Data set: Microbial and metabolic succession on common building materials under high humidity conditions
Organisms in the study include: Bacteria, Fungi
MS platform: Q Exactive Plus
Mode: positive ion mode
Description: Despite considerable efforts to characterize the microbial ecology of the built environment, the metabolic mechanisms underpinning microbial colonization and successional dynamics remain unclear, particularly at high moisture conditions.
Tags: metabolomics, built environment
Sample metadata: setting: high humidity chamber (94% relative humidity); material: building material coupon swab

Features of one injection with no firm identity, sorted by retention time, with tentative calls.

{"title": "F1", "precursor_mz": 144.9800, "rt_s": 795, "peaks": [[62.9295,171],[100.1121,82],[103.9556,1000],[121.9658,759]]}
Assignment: Reads as inorganic or metal-containing ion. (p = 0.80)

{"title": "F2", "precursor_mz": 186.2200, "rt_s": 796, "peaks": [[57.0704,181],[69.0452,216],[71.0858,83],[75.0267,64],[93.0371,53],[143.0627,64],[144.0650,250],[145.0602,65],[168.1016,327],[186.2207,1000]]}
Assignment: Composition C12H28N+; not identified further.

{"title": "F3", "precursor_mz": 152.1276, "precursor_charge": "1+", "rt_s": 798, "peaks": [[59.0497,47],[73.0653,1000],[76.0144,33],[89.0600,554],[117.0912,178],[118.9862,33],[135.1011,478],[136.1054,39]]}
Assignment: [M+NH4]+ of C6H14O3, probably 2-(2-Ethoxyethoxy)ethanol, CCOCCOCCO. Likely class: Organooxygen compounds. (p = 0.81).
Possible structures for C6H14O3 [M+NH4]+ (probability): 2-(2-Ethoxyethoxy)ethanol, CCOCCOCCO: 81% | other: 19%
Peaks: 59.0497 C3H7O+ | 73.0653 C4H9O+ | 89.0600 C4H9O2+ | 117.0912 C6H13O2+ | 135.1011 C6H15O3+

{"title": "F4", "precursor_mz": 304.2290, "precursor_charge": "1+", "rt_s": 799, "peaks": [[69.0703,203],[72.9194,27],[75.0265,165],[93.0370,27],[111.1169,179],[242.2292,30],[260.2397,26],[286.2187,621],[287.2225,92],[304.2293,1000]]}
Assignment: Losses from the precursor: H2O to 286.2187. Fragments with one fitting formula: 111.1169 C8H15+, 69.0703 C5H9+. Tentative formulas, best first: C16H34NO2S+, score 0.48.

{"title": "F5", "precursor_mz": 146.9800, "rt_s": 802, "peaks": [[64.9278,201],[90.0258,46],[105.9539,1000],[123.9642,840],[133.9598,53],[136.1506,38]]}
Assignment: Reads as inorganic or metal-containing ion. (p = 0.80)

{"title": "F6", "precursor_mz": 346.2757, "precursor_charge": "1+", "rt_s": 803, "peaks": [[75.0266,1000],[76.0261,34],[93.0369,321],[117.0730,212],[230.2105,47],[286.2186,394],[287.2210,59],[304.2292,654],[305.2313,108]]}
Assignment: Losses from the precursor: C3H6 to 304.2292. Tentative formulas, best first: C19H40NO2S+, score 0.11.

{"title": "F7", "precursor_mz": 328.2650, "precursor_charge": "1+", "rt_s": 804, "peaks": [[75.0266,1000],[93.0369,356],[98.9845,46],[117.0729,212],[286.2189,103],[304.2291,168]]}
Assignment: Losses from the precursor: C3H6 to 286.2189. Tentative formulas, best first: C19H38NOS+, score 0.21.

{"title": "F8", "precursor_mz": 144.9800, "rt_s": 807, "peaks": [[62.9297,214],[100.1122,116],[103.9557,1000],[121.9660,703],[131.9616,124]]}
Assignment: Reads as inorganic or metal-containing ion. (p = 0.80)

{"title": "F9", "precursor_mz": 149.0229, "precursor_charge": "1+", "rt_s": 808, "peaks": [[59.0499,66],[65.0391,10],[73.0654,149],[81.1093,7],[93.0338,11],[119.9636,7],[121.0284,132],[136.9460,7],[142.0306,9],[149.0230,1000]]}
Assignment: Composition C8H5O3+; not identified further. A better scan would help confirm this.

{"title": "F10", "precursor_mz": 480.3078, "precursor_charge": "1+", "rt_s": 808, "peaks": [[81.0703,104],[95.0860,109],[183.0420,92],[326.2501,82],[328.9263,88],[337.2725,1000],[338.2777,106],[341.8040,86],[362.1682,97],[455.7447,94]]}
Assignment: Tentatively CCCCCC=CCC=CCCCCCCCC(=O)OCC(O)COP(=O)(O)OCC or a related isomer (C23H43O7P, [M+NH4]+). (p = 0.66).
Possible structures for C23H43O7P [M+NH4]+ (probability): CCCCCC=CCC=CCCCCCCCC(=O)OCC(O)COP(=O)(O)OCC: 66% | other: 34%
Peaks: 81.0703 C6H9+ | 95.0860 C7H11+ | 183.0420 C5H12O5P+ | 337.2725 C21H37O3+

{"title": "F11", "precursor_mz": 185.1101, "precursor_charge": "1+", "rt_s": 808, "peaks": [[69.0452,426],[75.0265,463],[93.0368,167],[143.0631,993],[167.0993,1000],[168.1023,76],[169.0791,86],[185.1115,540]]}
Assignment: Losses from the precursor: H2O to 167.0993, C3H6 to 143.0631. Fragments with one fitting formula: 69.0452 C3H5N2+.

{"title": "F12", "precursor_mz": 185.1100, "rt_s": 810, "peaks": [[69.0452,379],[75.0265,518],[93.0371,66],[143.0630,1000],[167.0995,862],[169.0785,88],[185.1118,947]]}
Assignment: Losses from the precursor: H2O to 167.0995, C3H6 to 143.0630. Fragments with one fitting formula: 69.0452 C3H5N2+.

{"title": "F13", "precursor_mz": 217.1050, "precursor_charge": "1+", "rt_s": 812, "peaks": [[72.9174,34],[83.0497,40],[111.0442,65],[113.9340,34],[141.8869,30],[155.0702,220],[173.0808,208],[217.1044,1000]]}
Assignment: Tentative formulas, best first: C10H17O5+, score 0.23. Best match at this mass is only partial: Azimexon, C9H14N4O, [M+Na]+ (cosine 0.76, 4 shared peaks).

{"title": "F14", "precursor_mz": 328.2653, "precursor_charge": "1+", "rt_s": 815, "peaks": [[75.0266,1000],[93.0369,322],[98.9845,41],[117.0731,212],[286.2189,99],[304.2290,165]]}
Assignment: Tentative formulas, best first: C19H38NOS+, score 0.32.

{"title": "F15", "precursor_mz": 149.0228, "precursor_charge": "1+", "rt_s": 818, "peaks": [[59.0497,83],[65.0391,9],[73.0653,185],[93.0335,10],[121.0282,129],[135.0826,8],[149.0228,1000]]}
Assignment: Composition C8H5O3+; not identified further.

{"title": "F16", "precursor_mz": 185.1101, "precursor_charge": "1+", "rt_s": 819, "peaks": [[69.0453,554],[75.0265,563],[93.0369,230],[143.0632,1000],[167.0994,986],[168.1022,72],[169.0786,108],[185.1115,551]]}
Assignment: Losses from the precursor: H2O to 167.0994, C3H6 to 143.0632. Fragments with one fitting formula: 69.0453 C3H5N2+.

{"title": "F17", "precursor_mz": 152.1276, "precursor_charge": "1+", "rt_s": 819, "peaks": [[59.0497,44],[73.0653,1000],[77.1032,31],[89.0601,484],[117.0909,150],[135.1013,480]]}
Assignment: [M+NH4]+ of C6H14O3, probably 2-(2-Ethoxyethoxy)ethanol, CCOCCOCCO. (p = 0.81).
Possible structures for C6H14O3 [M+NH4]+ (probability): 2-(2-Ethoxyethoxy)ethanol, CCOCCOCCO: 81% | other: 19%
Peaks: 59.0497 C3H7O+ | 73.0653 C4H9O+ | 89.0601 C4H9O2+ | 117.0909 C6H13O2+ | 135.1013 C6H15O3+

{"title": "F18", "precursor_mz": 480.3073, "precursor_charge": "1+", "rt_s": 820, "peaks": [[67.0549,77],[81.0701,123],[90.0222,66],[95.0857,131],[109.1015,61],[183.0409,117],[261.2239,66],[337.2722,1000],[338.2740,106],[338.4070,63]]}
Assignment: Tentatively CCCCCC=CCC=CCCCCCCCC(=O)OCC(O)COP(=O)(O)OCC or a related isomer (C23H43O7P, [M+NH4]+). (p = 0.51).
Possible structures for C23H43O7P [M+NH4]+ (probability): CCCCCC=CCC=CCCCCCCCC(=O)OCC(O)COP(=O)(O)OCC: 30% | CCCCCC=CCC=CCCCCCCCC(=O)OC(CO)COP(=O)(O)OCC (in silico): 4% | other: 66%
Peaks: 67.0549 C5H7+ | 81.0701 C6H9+ | 95.0857 C7H11+ | 109.1015 C8H13+ | 183.0409 C5H12O5P+ | 337.2722 C21H37O3+

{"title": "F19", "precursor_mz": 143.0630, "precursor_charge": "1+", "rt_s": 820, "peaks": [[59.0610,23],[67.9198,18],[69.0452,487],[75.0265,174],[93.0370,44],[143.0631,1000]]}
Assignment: Ion formula probably C6H11N2S+. A better scan would help confirm this. (p = 0.80).
Possible structures for C6H10N2S [M+H]+ (probability): 3-imidazol-1-ylpropane-1-thiol, SCCCn1ccnc1: 35% | other: 65%
Peaks: 59.0610 C2H7N2+ | 69.0452 C3H5N2+ | 75.0265 C3H7S+ | 143.0631 C6H11N2S+ precursor

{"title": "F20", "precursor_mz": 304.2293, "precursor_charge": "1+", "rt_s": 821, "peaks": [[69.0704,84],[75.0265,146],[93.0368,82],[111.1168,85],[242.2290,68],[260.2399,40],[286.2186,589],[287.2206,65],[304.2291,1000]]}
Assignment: Losses from the precursor: H2O to 286.2186. Tentative formulas, best first: C16H34NO2S+, score 0.52. Top candidate: [M+H]+ of C16H33NO2S. Assuming C16H34NO2S+: main product ions: 286.2186 C16H32NOS+, 260.2399 C15H34NS+, 111.1168 C8H15+, 93.0368 C3H9OS+, 75.0265 C3H7S+, 69.0704 C5H9+.

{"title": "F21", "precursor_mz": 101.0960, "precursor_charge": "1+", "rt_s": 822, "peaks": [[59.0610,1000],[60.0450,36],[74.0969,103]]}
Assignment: Ion formula probably C6H13O+. A better scan would help confirm this. Much of the strong signal is not assigned to this ion.

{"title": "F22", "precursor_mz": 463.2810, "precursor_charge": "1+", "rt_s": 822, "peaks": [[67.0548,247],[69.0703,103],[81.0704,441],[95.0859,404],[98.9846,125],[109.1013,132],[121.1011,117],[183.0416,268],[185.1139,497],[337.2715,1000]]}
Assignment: Tentatively CCCCCC=CCC=CCCCCCCCC(=O)OCC(O)COP(=O)(O)OCC or a related isomer (C23H43O7P, [M+H]+). Likely class: Glycerophospholipids. (p = 0.52).
Possible structures for C23H43O7P [M+H]+ (probability): CCCCCC=CCC=CCCCCCCCC(=O)OCC(O)COP(=O)(O)OCC: 30% | CCCCCC=CCC=CCCCCCCCC(=O)OC(CO)COP(=O)(O)OCC (in silico): 3% | other: 67%
Peaks: 67.0548 C5H7+ | 69.0703 C5H9+ | 81.0704 C6H9+ | 95.0859 C7H11+ | 98.9846 H4O4P+ | 109.1013 C8H13+ | 121.1011 C9H13+ | 183.0416 C5H12O5P+ | 337.2715 C21H37O3+

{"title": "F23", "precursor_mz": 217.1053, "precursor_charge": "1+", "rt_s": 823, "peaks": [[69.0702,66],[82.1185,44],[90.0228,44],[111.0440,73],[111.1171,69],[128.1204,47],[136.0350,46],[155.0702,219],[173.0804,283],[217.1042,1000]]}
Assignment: Tentative formulas, best first: C10H17O5+, score 0.36. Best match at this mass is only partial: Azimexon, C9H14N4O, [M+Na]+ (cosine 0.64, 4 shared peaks).

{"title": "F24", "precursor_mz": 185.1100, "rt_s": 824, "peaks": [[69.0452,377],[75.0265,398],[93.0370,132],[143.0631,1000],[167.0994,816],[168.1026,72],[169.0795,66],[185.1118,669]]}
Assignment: Losses from the precursor: H2O to 167.0994, C3H6 to 143.0631. Fragments with one fitting formula: 69.0452 C3H5N2+.

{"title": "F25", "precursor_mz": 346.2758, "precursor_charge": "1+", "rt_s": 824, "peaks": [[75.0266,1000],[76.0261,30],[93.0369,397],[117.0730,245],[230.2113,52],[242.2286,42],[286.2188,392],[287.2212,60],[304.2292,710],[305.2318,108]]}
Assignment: Losses from the precursor: C3H6 to 304.2292. Tentative formulas, best first: C19H40NO2S+, score 0.17.

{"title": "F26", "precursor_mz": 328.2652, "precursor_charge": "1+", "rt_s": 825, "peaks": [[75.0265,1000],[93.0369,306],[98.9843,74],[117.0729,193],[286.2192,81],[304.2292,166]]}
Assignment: Tentative formulas, best first: C19H38NOS+, score 0.28.

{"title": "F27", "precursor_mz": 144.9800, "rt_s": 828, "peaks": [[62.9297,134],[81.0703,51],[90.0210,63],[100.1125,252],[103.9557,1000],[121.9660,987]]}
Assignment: Reads as inorganic or metal-containing ion. (p = 0.80)

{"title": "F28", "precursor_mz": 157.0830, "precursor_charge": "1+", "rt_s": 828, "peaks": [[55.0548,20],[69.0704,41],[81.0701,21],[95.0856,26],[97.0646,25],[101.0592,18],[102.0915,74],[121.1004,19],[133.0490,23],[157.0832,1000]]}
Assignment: Composition C6H14NaO3+; not identified further. Another ion of the same compound would help confirm this.

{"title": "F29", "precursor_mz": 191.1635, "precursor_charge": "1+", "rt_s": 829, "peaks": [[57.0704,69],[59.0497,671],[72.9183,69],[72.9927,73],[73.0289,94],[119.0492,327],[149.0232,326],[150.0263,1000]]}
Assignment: Ion formula probably C10H23O3+. Much of the strong signal is not assigned to this ion.

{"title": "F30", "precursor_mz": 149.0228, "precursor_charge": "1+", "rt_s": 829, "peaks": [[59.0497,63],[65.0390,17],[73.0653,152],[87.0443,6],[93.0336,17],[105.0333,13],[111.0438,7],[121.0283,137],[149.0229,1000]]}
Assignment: Composition C8H5O3+; not identified further.
